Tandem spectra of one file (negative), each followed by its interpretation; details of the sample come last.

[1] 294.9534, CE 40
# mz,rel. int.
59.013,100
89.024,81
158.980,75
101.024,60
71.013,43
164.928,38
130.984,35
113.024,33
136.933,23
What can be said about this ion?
Unassigned. The spectrum may be mixed. Eluted at 4.6 min.

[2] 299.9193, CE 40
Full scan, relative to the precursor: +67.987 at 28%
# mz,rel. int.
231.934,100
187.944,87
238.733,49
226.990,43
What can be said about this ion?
Reads as inorganic or metal-containing ion. Eluted at 4.6 min.

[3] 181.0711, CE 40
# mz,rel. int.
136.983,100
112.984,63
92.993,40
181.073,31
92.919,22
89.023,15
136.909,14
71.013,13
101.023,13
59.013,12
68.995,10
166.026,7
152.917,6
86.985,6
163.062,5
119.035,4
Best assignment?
No annotation. The spectrum may be mixed. Eluted at 4.6 min.

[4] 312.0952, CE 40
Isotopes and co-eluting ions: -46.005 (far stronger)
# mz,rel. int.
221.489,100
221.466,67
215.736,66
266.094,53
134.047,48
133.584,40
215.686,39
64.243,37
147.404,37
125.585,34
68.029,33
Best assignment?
Ion formula C11H14N5O6-; adduct and structure open. Another ion of the same compound would help confirm this. Some main peaks are unassigned, so the spectrum may be mixed. Eluted at 4.6 min.

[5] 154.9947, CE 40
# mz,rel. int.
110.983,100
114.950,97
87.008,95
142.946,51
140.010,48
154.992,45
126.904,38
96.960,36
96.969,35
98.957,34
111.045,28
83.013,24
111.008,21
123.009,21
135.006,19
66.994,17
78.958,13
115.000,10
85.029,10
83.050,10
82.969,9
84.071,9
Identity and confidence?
Not annotated. The spectrum may be mixed. Eluted at 4.6 min.

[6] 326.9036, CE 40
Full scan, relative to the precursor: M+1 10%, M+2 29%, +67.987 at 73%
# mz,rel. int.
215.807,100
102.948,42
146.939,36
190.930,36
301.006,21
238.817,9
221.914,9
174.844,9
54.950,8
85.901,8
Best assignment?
Reads as inorganic or metal-containing ion. Eluted at 4.6 min.

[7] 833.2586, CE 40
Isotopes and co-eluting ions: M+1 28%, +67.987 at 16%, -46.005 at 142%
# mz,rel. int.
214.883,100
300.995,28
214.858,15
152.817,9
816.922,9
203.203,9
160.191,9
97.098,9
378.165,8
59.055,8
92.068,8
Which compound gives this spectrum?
Ion formula probably C32H49O25-. Another ion of the same compound would help confirm this. Some main peaks are unassigned, so the spectrum may be mixed. Eluted at 4.6 min.

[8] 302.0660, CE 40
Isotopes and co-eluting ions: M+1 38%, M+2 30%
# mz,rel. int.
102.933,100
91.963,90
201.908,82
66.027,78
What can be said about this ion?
Reads as inorganic or metal-containing ion. Eluted at 4.6 min.

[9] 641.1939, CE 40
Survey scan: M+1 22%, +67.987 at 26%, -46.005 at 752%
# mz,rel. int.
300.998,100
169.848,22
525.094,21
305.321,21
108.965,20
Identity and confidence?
Ion formula C25H37O19-; adduct and structure open. Another ion of the same compound would help confirm this. Eluted at 4.6 min.

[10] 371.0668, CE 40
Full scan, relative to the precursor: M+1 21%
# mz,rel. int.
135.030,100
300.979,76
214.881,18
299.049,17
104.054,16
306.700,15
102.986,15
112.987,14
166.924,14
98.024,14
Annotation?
Unknown. Eluted at 4.6 min.

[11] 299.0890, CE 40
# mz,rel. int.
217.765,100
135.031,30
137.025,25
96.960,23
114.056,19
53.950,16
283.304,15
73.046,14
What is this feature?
Ion formula probably C12H15N2O7-. Another ion of the same compound would help confirm this. Some main peaks are unassigned, so the spectrum may be mixed. The spectrum may be mixed. Eluted at 4.6 min.

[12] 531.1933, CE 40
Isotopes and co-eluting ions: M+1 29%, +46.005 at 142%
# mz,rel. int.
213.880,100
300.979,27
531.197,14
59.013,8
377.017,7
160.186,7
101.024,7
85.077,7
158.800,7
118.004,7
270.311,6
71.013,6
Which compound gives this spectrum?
Ion formula probably C20H35O16-. Another ion of the same compound would help confirm this. Some main peaks are unassigned, so the spectrum may be mixed. Eluted at 4.6 min.

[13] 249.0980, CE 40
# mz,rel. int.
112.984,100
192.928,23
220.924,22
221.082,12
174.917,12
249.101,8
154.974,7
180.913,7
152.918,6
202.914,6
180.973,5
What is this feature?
Reads as inorganic or metal-containing ion. The spectrum may be mixed. Eluted at 4.6 min.

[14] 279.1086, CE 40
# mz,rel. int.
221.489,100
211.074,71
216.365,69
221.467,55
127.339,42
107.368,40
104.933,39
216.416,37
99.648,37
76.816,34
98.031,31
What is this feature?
Ion formula probably C11H19O8-. A better scan would help confirm this. Some main peaks are unassigned, so the spectrum may be mixed. The spectrum may be mixed. Eluted at 4.6 min.

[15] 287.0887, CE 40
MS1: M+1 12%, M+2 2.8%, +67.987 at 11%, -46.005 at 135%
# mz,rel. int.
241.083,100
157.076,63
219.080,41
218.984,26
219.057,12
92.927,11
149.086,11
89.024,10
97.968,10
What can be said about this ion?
Ion formula probably C11H15N2O7-. A better scan would help confirm this. Eluted at 4.6 min.

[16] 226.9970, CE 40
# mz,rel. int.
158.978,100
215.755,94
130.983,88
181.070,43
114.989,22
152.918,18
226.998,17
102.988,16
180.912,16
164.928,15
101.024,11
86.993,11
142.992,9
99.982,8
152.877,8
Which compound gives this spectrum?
Reads as inorganic or metal-containing ion. The spectrum may be mixed. Eluted at 4.6 min.

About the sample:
Organism or sample type: Triticum aestivum
MS platform: Thermo Q Exactive HF-X Orbitrap
Material: grain
Strain: Zhengmai 7698
Extract: 80% methanol
Method: negative polarity, C18
This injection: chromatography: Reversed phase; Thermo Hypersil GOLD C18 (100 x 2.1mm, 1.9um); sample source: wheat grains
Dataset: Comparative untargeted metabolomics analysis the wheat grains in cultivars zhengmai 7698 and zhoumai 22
